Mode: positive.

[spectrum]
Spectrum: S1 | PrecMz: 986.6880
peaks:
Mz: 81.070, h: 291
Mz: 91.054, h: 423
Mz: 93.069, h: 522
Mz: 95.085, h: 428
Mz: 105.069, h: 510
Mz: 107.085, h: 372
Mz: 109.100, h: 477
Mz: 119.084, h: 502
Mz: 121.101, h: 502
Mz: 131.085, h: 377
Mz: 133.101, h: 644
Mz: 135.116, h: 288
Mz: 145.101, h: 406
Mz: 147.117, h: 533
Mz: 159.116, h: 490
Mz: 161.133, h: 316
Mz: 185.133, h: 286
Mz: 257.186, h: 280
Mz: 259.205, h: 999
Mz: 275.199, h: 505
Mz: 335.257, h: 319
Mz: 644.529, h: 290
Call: By mass alone: 159.116 C12H15+, 147.117 C11H15+, 145.101 C11H13+, 135.116 C10H15+, 131.085 C10H11+, 119.084 C9H11+, 109.100 C8H13+, 107.085 C8H11+, 105.069 C8H9+, 95.085 C7H11+, 93.069 C7H9+, 91.054 C7H7+, 81.070 C6H9+. Formula: undetermined. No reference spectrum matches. RT = 957 s

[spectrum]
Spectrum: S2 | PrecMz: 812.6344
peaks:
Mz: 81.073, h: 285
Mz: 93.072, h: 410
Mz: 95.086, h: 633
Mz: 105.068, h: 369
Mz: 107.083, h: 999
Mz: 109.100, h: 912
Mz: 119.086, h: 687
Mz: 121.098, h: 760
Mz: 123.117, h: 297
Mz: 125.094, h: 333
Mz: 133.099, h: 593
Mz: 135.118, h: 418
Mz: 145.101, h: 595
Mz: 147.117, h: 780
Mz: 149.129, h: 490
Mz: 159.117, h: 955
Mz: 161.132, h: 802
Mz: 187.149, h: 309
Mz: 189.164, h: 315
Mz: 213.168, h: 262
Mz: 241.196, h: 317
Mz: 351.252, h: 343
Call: By mass alone: 145.101 C11H13+, 123.117 C9H15+, 109.100 C8H13+, 95.086 C7H11+. Formula: undetermined. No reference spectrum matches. RT = 931 s

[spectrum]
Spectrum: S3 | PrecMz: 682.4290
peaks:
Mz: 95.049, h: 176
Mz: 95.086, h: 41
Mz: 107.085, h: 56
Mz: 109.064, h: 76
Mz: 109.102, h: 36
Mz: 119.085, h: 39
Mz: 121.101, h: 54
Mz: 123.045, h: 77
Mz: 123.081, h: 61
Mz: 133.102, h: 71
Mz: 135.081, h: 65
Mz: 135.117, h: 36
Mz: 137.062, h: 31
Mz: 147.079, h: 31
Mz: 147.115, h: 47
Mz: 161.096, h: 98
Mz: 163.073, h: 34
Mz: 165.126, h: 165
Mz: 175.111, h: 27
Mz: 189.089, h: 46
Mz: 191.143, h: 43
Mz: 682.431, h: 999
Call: By mass alone: 119.085 C9H11+, 109.102 C8H13+, 107.085 C8H11+, 95.086 C7H11+, 95.049 C6H7O+. Formula: undetermined. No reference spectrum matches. RT = 928 s

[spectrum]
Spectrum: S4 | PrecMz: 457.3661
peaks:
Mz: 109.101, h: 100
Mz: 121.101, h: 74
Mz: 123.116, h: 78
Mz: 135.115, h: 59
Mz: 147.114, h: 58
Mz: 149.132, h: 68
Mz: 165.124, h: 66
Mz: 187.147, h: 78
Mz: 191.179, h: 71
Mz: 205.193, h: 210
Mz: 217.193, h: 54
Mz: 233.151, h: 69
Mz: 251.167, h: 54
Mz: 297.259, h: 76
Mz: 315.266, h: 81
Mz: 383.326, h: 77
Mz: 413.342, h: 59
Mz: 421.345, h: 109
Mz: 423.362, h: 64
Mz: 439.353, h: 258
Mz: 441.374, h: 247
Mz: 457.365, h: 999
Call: Ion C30H49O3+, likely [M+H]+ of C30H48O3; structure open. (p = 0.85). RT = 957 s.
Ranked candidates for C30H48O3 [M+H]+: Beta-Boswellic acid, CC1CCC2(C)CCC3(C)C(=CCC4C5(C)CCC(O)C(C)(C(=O)O)C5CCC43C)C2C1C 0.45; Alpha-Boswellic acid, CC1(C)CCC2(C)CCC3(C)C(=CCC4C5(C)CCC(O)C(C)(C(=O)O)C5CCC43C)C2C1 0.11; Trametenolic acid, CC(C)=CCCC(C(=O)O)C1CCC2(C)C3=C(CCC12C)C1(C)CCC(O)C(C)(C)C1CC3 0.05; other 0.39
Peaks: 109.101: C8H13+; 123.116: C9H15+; 135.115: C10H15+; 187.147: C14H19+; 191.179: C14H23+; 205.193: C15H25+; 217.193: C16H25+; 233.151: C15H21O2+; 315.266: C22H35O+ loss of C8H14O2; 413.342: C28H45O2+ loss of C2H4O; 421.345: C30H45O+ loss of 2 H2O; 439.353: C30H47O2+ loss of H2O; 457.365: C30H49O3+ precursor

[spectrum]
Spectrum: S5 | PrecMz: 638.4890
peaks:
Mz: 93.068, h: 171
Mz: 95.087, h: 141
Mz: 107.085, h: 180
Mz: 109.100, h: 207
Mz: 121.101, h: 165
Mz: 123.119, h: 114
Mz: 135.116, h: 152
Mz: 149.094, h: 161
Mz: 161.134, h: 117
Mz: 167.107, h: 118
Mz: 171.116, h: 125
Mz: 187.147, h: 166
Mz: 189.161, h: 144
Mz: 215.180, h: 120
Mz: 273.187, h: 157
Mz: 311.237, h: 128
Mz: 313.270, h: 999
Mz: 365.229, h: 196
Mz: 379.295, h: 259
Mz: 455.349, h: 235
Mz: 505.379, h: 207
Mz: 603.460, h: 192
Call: By mass alone: 171.116 C13H15+, 135.116 C10H15+, 109.100 C8H13+, 107.085 C8H11+. Formula: undetermined. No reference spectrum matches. RT = 964 s

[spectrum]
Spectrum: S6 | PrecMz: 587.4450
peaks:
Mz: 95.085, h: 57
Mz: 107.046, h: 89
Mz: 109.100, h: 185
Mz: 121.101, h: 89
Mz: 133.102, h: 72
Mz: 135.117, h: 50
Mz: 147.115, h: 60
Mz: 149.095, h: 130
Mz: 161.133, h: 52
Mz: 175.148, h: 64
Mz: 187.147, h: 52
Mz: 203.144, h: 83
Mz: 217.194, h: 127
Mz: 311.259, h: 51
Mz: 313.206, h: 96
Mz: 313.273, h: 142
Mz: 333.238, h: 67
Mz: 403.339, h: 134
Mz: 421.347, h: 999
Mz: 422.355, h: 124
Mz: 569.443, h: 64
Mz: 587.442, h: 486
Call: Ion formula probably C40H59O3+. A better scan would help confirm this. (p = 0.79). RT = 951 s.
Peaks: 95.085: C7H11+; 109.100: C8H13+; 147.115: C11H15+; 149.095: C10H13O+; 175.148: C13H19+; 187.147: C14H19+; 217.194: C16H25+; 313.273: C19H37O3+; 421.347: C30H45O+ loss of C10H14O2; 587.442: C40H59O3+ precursor

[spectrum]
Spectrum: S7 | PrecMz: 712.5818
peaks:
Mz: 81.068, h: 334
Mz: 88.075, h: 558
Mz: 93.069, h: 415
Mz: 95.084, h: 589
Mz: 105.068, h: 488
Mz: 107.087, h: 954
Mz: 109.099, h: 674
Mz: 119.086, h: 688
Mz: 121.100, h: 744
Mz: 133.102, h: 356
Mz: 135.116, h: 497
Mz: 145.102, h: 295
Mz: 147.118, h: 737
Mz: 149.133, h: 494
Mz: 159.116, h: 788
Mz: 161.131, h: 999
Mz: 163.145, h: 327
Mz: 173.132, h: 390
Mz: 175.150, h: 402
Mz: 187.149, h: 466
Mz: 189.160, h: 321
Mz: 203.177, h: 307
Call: Ion formula probably C45H78NO5+. A better scan would help confirm this. RT = 963 s

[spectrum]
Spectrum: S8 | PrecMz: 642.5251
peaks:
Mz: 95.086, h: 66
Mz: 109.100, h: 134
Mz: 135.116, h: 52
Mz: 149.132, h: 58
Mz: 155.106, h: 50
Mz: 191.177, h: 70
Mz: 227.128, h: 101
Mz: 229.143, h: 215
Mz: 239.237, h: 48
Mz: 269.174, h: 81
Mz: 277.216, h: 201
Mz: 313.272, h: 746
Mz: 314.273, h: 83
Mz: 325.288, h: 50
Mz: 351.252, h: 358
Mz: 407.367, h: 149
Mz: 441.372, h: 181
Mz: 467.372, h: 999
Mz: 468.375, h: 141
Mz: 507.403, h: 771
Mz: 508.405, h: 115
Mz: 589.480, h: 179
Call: Ion C37H72NO7+, likely [M+NH4]+ of C37H68O7; structure open. (p = 0.73). RT = 957 s.
Peaks: 109.100: C8H13+; 135.116: C10H15+; 155.106: C9H15O2+; 191.177: C14H23+; 227.128: C12H19O4+; 229.143: C12H21O4+; 269.174: C15H25O4+; 277.216: C18H29O2+; 313.272: C19H37O3+; 325.288: C24H37+; 351.252: C21H35O4+; 467.372: C28H51O5+ loss of C9H21NO2; 589.480: C37H65O5+ loss of 2 H2O + NH3

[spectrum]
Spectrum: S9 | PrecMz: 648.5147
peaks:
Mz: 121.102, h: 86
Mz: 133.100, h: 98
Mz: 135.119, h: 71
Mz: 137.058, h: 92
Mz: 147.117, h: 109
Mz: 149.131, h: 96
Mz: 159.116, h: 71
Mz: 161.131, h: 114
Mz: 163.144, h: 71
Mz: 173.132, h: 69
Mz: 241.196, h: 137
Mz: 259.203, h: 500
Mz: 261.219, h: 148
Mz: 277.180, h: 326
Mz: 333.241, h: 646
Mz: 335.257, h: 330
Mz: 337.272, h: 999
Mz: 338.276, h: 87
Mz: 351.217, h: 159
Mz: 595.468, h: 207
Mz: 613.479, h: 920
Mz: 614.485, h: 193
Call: Ion formula probably C39H70NO6+. (p = 0.78). RT = 943 s.
Peaks: 137.058: C8H9O2+; 159.116: C12H15+; 173.132: C13H17+; 259.203: C18H27O+; 261.219: C18H29O+; 277.180: C20H23N+•; 333.241: C21H33O3+; 335.257: C21H35O3+; 337.272: C21H37O3+; 351.217: C23H29NO2+•; 595.468: C39H63O4+ loss of 2 H2O + NH3; 613.479: C39H65O5+ loss of H2O + NH3

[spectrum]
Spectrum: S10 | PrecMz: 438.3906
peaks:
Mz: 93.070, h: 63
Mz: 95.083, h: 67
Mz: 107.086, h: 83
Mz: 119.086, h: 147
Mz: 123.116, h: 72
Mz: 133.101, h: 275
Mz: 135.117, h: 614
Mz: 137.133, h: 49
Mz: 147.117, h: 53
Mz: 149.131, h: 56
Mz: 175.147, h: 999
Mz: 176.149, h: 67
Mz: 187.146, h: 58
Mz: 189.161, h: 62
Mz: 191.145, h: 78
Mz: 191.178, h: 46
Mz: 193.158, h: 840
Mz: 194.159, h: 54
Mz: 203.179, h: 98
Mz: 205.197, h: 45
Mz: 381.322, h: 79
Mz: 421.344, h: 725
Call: Ion C27H52NO3+, likely [M+NH4]+ of C27H48O3; structure open. (p = 0.87). RT = 962 s.
Peaks: 93.070: C7H9+; 123.116: C9H15+; 135.117: C10H15+; 137.133: C10H17+; 147.117: C11H15+; 175.147: C13H19+; 187.146: C14H19+; 191.178: C14H23+; 193.158: C13H21O+; 203.179: C15H23+

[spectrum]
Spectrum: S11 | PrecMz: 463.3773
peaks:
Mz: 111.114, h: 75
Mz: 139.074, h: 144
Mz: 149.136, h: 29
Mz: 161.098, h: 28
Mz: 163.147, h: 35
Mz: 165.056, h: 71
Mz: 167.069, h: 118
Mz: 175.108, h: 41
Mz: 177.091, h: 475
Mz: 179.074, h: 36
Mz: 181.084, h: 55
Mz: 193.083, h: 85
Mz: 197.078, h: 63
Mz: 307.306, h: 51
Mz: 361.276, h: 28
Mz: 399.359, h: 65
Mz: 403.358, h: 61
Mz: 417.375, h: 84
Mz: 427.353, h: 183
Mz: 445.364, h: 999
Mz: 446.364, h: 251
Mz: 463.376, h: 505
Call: Ion C29H51O4+, likely [M+H]+ of C29H50O4; structure open. A better scan would help confirm this. (p = 0.76). RT = 939 s.
Peaks: 139.074: C8H11O2+; 167.069: C9H11O3+; 181.084: C10H13O3+; 399.359: C28H47O+ loss of CH2O2 + H2O; 427.353: C29H47O2+ loss of 2 H2O; 445.364: C29H49O3+ loss of H2O; 463.376: C29H51O4+ precursor

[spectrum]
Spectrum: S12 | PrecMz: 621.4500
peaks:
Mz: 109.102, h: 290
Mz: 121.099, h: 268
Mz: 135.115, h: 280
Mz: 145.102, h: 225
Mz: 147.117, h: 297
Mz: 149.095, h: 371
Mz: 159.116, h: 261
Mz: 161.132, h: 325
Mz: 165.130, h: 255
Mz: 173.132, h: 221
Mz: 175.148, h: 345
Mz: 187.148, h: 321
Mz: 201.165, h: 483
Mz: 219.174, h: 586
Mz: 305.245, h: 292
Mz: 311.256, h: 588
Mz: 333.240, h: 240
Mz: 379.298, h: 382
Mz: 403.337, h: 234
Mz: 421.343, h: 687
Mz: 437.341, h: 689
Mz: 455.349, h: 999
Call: By mass alone: 173.132 C13H17+, 159.116 C12H15+, 147.117 C11H15+. Formula: undetermined. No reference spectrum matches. RT = 953 s

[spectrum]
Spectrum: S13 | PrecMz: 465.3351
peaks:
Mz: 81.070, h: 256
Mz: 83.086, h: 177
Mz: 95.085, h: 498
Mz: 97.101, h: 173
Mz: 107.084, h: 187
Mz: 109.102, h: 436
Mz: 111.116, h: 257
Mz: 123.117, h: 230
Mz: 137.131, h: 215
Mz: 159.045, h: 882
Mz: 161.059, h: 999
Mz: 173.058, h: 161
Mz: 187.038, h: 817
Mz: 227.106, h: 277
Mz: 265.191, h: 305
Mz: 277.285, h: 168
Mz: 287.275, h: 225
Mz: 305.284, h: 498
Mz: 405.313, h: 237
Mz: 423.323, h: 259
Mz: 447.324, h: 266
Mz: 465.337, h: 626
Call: Losses from the precursor: H2O to 447.324, C2H2O to 423.323, C2H4O2 to 405.313. By mass alone: 123.117 C9H15+, 111.116 C8H15+, 107.084 C8H11+, 97.101 C7H13+, 95.085 C7H11+, 81.070 C6H9+. Formula: undetermined. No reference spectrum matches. RT = 955 s

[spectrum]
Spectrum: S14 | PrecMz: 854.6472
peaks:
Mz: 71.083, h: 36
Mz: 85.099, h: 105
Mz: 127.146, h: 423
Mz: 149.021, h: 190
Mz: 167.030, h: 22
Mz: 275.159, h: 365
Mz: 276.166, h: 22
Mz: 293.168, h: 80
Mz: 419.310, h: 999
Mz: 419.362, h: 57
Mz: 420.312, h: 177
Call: Composition C52H88NO8+; not identified further. This ion alone may not settle the call. Some main peaks are unassigned, so the spectrum may be mixed. RT = 935 s

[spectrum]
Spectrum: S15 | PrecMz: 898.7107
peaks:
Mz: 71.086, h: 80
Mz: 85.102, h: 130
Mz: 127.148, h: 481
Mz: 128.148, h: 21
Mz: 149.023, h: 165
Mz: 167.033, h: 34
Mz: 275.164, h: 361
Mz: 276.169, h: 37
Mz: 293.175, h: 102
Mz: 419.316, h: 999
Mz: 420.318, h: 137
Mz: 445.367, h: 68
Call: By mass alone: 127.148 C9H19+, 85.102 C6H13+, 71.086 C5H11+. Formula: undetermined. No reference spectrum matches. RT = 928 s

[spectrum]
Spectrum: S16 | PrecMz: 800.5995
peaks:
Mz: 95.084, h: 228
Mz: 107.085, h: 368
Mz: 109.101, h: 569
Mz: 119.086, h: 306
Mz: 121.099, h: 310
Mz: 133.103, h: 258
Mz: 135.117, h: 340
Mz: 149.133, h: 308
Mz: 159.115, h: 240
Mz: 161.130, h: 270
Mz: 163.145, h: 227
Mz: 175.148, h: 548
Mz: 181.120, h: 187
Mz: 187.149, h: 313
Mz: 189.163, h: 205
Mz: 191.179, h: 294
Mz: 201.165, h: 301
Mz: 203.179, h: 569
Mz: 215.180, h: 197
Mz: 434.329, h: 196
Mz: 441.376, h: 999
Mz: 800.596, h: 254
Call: Ion formula probably C48H82NO8+. (p = 0.72). RT = 951 s.
Peaks: 95.084: C7H11+; 107.085: C8H11+; 109.101: C8H13+; 119.086: C9H11+; 135.117: C10H15+; 159.115: C12H15+; 175.148: C13H19+; 181.120: C11H17O2+; 189.163: C14H21+; 191.179: C14H23+; 203.179: C15H23+; 800.596: C48H82NO8+ precursor

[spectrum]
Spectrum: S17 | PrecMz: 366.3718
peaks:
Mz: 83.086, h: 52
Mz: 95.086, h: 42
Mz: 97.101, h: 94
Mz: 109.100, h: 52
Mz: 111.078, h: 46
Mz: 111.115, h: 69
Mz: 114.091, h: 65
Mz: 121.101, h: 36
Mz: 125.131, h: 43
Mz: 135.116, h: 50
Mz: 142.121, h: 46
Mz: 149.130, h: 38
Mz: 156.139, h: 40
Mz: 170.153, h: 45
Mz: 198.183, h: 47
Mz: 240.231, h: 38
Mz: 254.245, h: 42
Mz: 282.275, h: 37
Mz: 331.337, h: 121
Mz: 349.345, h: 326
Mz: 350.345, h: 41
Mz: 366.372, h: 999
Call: A weak lead: FA 24:1 amide, C24H47NO, [M+H]+. (p = 0.58). RT = 950 s.
Peaks: 83.086: C6H11+; 95.086: C7H11+; 97.101: C7H13+; 109.100: C8H13+; 111.115: C8H15+; 114.091: C6H12NO+; 125.131: C9H17+; 135.116: C10H15+; 142.121: C8H16NO+; 170.153: C10H20NO+ loss of C14H28; 198.183: C12H24NO+ loss of C12H24; 240.231: C15H30NO+ loss of C9H18; 349.345: C24H45O+ loss of NH3; 366.372: C24H48NO+ precursor

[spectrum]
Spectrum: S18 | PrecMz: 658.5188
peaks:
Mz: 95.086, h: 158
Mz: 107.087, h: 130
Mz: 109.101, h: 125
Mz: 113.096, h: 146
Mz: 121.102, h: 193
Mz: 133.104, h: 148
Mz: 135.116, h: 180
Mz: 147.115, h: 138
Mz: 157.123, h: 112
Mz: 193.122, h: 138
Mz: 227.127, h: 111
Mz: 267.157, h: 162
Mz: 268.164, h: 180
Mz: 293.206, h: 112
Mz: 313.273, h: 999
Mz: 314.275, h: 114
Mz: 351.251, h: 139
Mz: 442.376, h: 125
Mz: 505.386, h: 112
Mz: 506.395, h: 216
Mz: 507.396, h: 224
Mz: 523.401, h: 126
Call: Ion formula probably C37H72NO8+. RT = 958 s.
Peaks: 95.086: C7H11+; 109.101: C8H13+; 113.096: C7H13O+; 135.116: C10H15+; 193.122: C12H17O2+; 227.127: C12H19O4+; 267.157: C15H23O4+; 268.164: C15H24O4+•; 313.273: C19H37O3+; 351.251: C21H35O4+

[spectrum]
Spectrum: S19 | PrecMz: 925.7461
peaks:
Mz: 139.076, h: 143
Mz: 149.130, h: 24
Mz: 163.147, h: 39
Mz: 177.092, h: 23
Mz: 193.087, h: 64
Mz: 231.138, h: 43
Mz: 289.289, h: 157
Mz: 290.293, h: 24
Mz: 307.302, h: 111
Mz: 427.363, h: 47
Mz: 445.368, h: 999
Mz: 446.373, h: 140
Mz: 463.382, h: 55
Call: Composition C58H101O8+; not identified further. This ion alone may not settle the call. RT = 938 s

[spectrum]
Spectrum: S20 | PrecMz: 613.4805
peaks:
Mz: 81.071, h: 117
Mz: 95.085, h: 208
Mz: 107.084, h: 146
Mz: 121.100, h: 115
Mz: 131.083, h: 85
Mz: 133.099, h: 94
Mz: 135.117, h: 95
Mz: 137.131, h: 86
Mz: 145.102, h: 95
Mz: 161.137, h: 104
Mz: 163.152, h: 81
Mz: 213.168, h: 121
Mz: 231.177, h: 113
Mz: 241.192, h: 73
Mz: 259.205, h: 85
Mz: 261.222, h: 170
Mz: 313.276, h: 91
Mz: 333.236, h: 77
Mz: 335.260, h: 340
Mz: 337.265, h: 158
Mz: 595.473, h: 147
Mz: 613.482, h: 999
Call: Composition C39H65O5+; not identified further. A better scan would help confirm this. RT = 931 s

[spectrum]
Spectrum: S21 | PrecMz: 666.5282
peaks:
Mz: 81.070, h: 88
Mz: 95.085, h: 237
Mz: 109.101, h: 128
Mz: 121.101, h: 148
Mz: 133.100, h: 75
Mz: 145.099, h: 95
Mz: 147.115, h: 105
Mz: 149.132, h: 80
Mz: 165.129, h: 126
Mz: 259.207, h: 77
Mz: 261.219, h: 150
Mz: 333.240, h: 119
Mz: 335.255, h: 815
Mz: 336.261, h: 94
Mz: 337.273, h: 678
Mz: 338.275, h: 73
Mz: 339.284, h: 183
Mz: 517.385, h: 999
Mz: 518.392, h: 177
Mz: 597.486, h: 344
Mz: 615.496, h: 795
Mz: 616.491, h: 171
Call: Ion formula probably C39H72NO7+. (p = 0.82). RT = 957 s.
Peaks: 81.070: C6H9+; 95.085: C7H11+; 109.101: C8H13+; 261.219: C18H29O+; 333.240: C21H33O3+; 335.255: C21H35O3+; 337.273: C21H37O3+; 518.392: C32H54O5+•; 616.491: C38H66NO5+ loss of CH6O2

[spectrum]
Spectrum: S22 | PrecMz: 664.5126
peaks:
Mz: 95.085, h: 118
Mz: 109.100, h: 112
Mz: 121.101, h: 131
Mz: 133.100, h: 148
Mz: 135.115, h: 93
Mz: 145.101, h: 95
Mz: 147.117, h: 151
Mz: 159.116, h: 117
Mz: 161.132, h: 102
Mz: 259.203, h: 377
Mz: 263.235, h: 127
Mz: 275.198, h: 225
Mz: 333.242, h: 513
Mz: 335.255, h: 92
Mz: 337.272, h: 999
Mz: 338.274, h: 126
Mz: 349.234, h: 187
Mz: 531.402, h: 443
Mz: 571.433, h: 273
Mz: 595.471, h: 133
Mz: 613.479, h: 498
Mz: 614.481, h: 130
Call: Candidate ion formulas, none certain: C39H70NO7+ (89% of fragment height). Top candidate: [M+H]+ of C39H69NO7. Under C39H70NO7+: fragment formulas: 571.433 C36H59O5+, 531.402 C33H55O5+, 349.234 C21H33O4+, 337.272 C21H37O3+, 335.255 C21H35O3+, 333.242 C21H33O3+, 275.198 C18H27O2+, 263.235 C18H31O+, 259.203 C18H27O+, 159.116 C12H15+, 147.117 C11H15+, 135.115 C10H15+, 109.100 C8H13+, 95.085 C7H11+. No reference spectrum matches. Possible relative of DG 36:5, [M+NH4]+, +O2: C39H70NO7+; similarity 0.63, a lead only. RT = 940 s

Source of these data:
Organism or sample type: Euphorbia lathyris
Mass spectrometer: Maxis II q-TOF
Preparation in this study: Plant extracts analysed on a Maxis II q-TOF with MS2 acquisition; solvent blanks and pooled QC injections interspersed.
Data set: Various plant parts
Repository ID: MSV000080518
